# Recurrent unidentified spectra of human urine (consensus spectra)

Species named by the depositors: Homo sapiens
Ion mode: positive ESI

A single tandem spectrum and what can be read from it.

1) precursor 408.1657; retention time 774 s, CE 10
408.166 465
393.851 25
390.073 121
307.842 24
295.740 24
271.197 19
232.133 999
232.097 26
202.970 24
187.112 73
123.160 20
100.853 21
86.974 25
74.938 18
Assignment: Formula candidates: C20H26NO8+, score 0.73. If C20H26NO8+: fragment formulas: 232.133 C14H18NO2+, 187.112 C13H15O+. Mass differences fit C6H8O6 to 232.133.
